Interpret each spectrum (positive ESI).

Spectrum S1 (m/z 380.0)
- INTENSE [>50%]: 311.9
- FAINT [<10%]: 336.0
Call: Likely inorganic or metal-containing ion. This scan alone may not settle the call. Confidence 0.78. Retention 11.2 min. Energy setting: 35.

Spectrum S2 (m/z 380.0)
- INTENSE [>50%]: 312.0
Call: Likely inorganic or metal-containing ion. This scan alone may not settle the call. Confidence 0.78. Retention 13.4 min. Energy setting: 35.

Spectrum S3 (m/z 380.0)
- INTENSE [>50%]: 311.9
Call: Likely inorganic or metal-containing ion. This scan alone may not settle the call. Confidence 0.78. Retention 13.4 min. Energy setting: 35.

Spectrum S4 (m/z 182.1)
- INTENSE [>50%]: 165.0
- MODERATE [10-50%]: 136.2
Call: Ion formula probably C9H12NO3+. This scan alone may not settle the call. Retention 11.3 min. Energy setting: 35.

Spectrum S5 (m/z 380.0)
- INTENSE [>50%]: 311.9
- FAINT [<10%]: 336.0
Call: Likely inorganic or metal-containing ion. This scan alone may not settle the call. Confidence 0.78. Retention 11.2 min. Energy setting: 35.

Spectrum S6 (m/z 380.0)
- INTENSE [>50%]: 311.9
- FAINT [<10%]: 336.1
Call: Likely inorganic or metal-containing ion. This scan alone may not settle the call. Confidence 0.78. Retention 10.7 min. Energy setting: 35.

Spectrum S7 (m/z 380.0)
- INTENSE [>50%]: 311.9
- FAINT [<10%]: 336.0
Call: Likely inorganic or metal-containing ion. This scan alone may not settle the call. Confidence 0.78. Retention 11.2 min. Energy setting: 35.

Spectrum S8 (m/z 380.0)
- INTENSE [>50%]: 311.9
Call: Likely inorganic or metal-containing ion. This scan alone may not settle the call. Confidence 0.78. Retention 13.4 min. Energy setting: 35.

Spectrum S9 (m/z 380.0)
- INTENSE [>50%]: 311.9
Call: Likely inorganic or metal-containing ion. This scan alone may not settle the call. Confidence 0.78. Retention 12.9 min. Energy setting: 35.

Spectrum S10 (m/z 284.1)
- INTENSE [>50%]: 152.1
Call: Ion formula probably C10H14N5O5+. This scan alone may not settle the call. Retention 12.7 min. Energy setting: 35.

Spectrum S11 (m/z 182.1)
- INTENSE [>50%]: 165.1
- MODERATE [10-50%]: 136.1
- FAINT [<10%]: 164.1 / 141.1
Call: Ion formula probably C9H12NO3+. This scan alone may not settle the call. Retention 10.9 min. Energy setting: 35.

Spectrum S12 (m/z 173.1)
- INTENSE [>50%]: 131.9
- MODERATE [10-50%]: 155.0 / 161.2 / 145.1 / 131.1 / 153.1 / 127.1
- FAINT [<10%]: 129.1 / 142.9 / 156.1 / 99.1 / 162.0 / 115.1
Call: Ion formula probably C8H17N2O2+. This ion alone may not settle the call. Retention 12.1 min. Energy setting: 35.

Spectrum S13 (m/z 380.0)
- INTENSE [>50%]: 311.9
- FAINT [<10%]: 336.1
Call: Likely inorganic or metal-containing ion. This scan alone may not settle the call. Confidence 0.78. Retention 10.4 min. Energy setting: 35.

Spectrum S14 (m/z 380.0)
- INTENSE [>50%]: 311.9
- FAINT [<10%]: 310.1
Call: Likely inorganic or metal-containing ion. This scan alone may not settle the call. Confidence 0.78. Retention 12.1 min. Energy setting: 35.

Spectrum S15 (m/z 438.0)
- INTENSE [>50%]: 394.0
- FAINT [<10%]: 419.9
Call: Likely inorganic or metal-containing ion. Confidence 0.65. Retention 10.5 min. Energy setting: 35.

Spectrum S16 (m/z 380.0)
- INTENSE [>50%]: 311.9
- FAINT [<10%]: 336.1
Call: Likely inorganic or metal-containing ion. This scan alone may not settle the call. Confidence 0.78. Retention 10.4 min. Energy setting: 35.

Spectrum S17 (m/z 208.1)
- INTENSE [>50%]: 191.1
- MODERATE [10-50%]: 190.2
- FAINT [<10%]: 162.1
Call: Ion formula probably C10H11ClN3+. This scan alone may not settle the call. Retention 12.1 min. Energy setting: 35.

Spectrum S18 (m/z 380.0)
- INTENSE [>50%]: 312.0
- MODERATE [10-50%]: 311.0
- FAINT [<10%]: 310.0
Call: Likely inorganic or metal-containing ion. This scan alone may not settle the call. Confidence 0.78. Retention 12.2 min. Energy setting: 35.

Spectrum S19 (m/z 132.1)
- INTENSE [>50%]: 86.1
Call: Ion formula probably C6H14NO2+. This scan alone may not settle the call. Retention 12.4 min. Energy setting: 35.

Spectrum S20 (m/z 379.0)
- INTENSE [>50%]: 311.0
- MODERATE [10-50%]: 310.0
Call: Likely inorganic or metal-containing ion. This scan alone may not settle the call. Confidence 0.78. Retention 11.0 min. Energy setting: 35.

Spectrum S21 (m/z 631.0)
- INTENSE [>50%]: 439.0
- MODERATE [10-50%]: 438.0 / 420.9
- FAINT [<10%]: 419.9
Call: Likely inorganic or metal-containing ion. This scan alone may not settle the call. Confidence 0.78. Retention 10.5 min. Energy setting: 35.

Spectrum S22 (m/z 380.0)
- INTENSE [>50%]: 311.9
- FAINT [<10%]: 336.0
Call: Likely inorganic or metal-containing ion. This scan alone may not settle the call. Confidence 0.78. Retention 10.4 min. Energy setting: 35.

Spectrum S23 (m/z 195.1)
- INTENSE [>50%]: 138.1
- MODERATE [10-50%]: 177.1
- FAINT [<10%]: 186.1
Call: Ion formula probably C8H11N4O2+. This scan alone may not settle the call. Retention 10.9 min. Energy setting: 35.

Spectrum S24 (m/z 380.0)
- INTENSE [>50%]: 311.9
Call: Likely inorganic or metal-containing ion. This scan alone may not settle the call. Confidence 0.78. Retention 12.1 min. Energy setting: 35.

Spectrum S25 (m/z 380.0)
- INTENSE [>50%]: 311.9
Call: Likely inorganic or metal-containing ion. This scan alone may not settle the call. Confidence 0.78. Retention 12.1 min. Energy setting: 35.

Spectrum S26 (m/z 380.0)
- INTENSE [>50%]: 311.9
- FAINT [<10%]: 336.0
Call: Likely inorganic or metal-containing ion. This scan alone may not settle the call. Confidence 0.78. Retention 11.1 min. Energy setting: 35.

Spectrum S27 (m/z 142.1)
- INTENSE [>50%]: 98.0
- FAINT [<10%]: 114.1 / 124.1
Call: Ion formula probably C6H12N3O+. Retention 13.3 min. Energy setting: 35.

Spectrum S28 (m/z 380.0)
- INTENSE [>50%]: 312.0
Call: Likely inorganic or metal-containing ion. This scan alone may not settle the call. Confidence 0.78. Retention 12.2 min. Energy setting: 35.

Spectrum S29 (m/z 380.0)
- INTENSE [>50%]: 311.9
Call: Likely inorganic or metal-containing ion. This scan alone may not settle the call. Confidence 0.78. Retention 12.2 min. Energy setting: 35.

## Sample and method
Listed for the study as a whole: Allium tuberosum, Allium fistulosum x Allium tuberosum, Allium fistulosum, blank sample
Mass spectrometer: LTQ-FT (Thermo Fisher Scientific)
This injection: tissue: leaf; organism: Allium fistulosum x Allium tuberosum; cultivar: Nakamidori
Project: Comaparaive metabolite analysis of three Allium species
